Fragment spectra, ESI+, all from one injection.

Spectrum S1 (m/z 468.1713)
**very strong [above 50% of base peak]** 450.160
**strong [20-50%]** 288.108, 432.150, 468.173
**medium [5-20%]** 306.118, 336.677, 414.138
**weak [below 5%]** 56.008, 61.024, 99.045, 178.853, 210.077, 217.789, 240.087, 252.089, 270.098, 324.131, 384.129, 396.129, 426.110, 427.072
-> Mass differences fit H2O to 450.160, 2 H2O to 432.150, C6H10O5 to 306.118, C6H12O6 to 288.108. Composition C18H30NO13+; not identified further. A better scan would help confirm this. Observed at 1.9 min.

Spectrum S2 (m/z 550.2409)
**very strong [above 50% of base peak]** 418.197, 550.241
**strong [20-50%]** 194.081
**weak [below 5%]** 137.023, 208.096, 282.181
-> Candidate ion formulas, none certain: C29H37NNaO8+ (score 0.27, explains 100%). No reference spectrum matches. Observed at 1.9 min.

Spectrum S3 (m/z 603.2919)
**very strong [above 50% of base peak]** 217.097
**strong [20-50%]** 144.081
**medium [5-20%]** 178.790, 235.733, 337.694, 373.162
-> Low-mass fragments fit 144.081 C10H10N+. Candidate ion formulas, none certain: C31H43N2O10+ (score 0.14, explains 74%). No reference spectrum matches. Observed at 3.9 min.

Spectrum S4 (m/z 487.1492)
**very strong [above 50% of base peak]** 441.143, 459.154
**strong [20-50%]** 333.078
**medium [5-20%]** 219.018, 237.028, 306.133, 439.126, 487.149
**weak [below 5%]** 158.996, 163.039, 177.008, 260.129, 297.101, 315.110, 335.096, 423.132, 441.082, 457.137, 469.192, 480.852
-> Mass differences fit CO to 459.154, CH2O2 to 441.143. Formula: undetermined. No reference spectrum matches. Observed at 4.1 min.

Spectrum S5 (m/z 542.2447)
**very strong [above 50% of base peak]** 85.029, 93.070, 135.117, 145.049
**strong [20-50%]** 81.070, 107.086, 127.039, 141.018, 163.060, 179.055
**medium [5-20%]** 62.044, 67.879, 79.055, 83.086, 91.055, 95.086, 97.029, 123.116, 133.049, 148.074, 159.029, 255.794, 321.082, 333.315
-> Tentative composition C22H40NO14+. Observed at 4.1 min.

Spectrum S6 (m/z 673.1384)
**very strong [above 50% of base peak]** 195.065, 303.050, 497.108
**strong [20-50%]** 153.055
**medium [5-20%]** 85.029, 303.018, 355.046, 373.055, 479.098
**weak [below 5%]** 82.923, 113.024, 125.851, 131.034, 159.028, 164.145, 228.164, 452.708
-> Mass differences fit C6H8O6 to 497.108. Low-mass fragments fit 153.055 C8H9O3+, 85.029 C4H5O2+. Formula: undetermined. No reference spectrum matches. Observed at 4.4 min.

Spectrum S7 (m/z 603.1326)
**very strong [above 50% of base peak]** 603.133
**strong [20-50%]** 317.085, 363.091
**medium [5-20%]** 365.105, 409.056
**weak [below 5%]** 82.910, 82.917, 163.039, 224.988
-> Tentative composition C26H28NaO15+. Observed at 4.5 min.

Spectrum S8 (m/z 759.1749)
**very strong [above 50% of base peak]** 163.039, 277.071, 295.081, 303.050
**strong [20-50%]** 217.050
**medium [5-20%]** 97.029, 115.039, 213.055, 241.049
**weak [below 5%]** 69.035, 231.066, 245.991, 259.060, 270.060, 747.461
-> Tentatively O=C(C=Cc1ccc(O)c(O)c1)OC1C(OCC2OC(Oc3c(-c4ccc(O)c(O)c4)oc4cc(O)cc(O)c4c3=O)C(O)C(O)C2O)OCC(O)C1O or a related isomer (C35H34O19, [M+H]+). Likely class: Flavonoids. Observed at 4.6 min.

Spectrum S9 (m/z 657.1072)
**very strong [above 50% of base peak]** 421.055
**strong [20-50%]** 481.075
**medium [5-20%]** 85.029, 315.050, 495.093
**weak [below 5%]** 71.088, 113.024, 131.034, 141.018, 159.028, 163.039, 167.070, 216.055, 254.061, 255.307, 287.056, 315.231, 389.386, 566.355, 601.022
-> Mass differences fit C6H8O6 to 481.075. Low-mass fragments fit 85.029 C4H5O2+. Formula: undetermined. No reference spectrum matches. Observed at 4.8 min.

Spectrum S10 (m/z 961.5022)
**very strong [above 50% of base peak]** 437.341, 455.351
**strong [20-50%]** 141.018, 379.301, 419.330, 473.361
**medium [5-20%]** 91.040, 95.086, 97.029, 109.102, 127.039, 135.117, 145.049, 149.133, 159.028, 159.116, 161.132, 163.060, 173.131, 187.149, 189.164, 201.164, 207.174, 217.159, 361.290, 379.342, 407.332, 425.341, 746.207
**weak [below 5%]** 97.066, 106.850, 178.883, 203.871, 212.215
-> Ion C47H77O20+, likely [M+H]+ of C47H76O20; structure open. Observed at 4.9 min.

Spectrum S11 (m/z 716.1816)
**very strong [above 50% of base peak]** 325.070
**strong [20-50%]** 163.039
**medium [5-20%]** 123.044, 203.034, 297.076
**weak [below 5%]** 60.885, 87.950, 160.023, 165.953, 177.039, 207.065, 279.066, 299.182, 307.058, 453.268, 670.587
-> Ion C33H34NO17+, likely [M+NH4]+ of C33H30O17; structure open. Observed at 5.0 min.

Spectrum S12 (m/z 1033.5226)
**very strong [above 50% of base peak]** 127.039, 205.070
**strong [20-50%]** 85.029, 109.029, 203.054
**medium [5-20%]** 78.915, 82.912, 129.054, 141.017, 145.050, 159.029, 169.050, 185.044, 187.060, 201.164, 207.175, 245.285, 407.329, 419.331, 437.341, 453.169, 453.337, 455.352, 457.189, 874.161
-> Ion C50H81O22+, likely [M+H]+ of C50H80O22; structure open. Observed at 5.1 min.

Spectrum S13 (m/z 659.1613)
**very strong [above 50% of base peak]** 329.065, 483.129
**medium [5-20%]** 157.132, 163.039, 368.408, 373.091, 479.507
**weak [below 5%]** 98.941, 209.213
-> Mass differences fit C6H8O6 to 483.129. Candidate ion formulas, none certain: C31H31O16+ (score 0.87, explains 69%). If right, neutral C31H30O16, [M+H]+. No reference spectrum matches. Observed at 5.3 min.

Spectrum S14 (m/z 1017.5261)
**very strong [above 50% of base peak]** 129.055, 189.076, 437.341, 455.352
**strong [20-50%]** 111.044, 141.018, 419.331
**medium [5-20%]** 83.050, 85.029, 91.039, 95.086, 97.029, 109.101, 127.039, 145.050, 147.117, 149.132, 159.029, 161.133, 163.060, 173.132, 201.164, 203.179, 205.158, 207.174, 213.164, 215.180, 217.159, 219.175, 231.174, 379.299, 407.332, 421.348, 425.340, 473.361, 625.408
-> Ion C50H81O21+, likely [M+H]+ of C50H80O21; structure open. Likely class: Prenol lipids. Observed at 5.5 min.

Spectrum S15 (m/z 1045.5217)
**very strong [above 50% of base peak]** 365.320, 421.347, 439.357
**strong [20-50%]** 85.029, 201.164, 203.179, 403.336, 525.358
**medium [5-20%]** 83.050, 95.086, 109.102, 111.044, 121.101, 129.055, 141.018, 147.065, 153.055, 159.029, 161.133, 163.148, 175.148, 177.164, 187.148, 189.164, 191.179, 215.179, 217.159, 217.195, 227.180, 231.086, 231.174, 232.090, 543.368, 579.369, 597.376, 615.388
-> Ion C51H81O22+, likely [M+H]+ of C51H80O22; structure open. Observed at 6.2 min.

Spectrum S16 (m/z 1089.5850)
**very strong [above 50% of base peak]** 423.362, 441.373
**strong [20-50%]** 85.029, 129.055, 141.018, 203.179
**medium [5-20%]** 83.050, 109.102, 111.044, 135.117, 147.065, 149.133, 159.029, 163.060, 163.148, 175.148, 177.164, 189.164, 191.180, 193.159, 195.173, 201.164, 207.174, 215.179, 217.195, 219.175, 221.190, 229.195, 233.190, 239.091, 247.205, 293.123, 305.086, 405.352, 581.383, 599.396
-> Tentatively CC1OC(OC2C(OC3C(OC4CCC5(C)C(CCC6(C)C5CC=C5C7CC(C)(C)CC(OC8OC(C)C(O)C(O)C8O)C7(C)CCC56C)C4(C)CO)OC(C(=O)O)C(O)C3O)OC(CO)C(O)C2O)C(O)C(O)C1O or a related isomer (C54H88O22, [M+H]+). Observed at 6.8 min.

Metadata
Species: Arachis hypogaea
Mass spectrometer: Orbitrap Fusion
This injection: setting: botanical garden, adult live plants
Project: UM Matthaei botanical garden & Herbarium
Keywords: Plant peptides
MassIVE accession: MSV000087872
